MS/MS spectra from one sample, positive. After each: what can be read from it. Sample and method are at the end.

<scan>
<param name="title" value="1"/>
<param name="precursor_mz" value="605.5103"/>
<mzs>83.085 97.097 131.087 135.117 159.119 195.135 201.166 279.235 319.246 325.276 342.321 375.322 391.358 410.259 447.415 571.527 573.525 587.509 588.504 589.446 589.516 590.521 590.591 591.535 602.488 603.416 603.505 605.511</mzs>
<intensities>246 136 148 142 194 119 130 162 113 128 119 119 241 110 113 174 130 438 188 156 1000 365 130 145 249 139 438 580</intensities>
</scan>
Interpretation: Tentative composition C38H69O5+. This scan alone may not settle the call. It comes off at 796 s.

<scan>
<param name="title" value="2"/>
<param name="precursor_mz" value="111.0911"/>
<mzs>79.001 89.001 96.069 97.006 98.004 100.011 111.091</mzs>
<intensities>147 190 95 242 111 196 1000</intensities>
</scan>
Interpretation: Tentative composition C6H11N2+. This scan alone may not settle the call. It comes off at 878 s.

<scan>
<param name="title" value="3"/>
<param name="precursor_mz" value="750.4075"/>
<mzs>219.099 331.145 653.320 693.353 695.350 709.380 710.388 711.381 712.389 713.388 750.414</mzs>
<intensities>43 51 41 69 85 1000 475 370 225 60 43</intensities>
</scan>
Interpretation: Ranked ion formulas (unconfirmed): C39H60NO13+ (score 0.22, explains 72%). It comes off at 827 s.

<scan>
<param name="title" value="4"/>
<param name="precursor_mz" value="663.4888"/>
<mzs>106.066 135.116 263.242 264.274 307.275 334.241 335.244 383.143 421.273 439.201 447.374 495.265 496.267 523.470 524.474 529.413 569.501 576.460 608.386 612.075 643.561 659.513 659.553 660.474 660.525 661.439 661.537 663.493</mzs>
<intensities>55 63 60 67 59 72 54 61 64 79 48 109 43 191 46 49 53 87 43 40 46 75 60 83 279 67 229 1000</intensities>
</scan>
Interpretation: Tentative composition C36H68N2NaO7+. This ion alone may not settle the call. It comes off at 776 s.

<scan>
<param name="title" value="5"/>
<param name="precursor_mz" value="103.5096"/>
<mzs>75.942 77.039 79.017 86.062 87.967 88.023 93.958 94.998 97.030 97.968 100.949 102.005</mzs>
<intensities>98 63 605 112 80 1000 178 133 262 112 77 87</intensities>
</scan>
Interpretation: No annotation. It comes off at 901 s.

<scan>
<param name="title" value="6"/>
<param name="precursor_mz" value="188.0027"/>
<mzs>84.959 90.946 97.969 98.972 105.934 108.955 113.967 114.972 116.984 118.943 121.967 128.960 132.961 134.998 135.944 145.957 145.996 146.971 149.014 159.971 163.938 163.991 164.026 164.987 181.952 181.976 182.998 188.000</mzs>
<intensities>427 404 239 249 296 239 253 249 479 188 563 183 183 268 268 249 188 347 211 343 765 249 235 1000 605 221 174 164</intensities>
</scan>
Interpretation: Mass differences fit C2H4 to 159.971. It comes off at 900 s.

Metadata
Sample origin: Mus musculus
Mass spectrometer: maXis
This injection: genotype: Iga knockout; antibiotics: none; strain: C57Bl/6; time: 11 months; extract: ethanol-water (9:1); health: obese no IgA; method: reverse phase C18, ESI positive, maXis Impact HD; treatment: high-fat diet; material: feces
Dataset: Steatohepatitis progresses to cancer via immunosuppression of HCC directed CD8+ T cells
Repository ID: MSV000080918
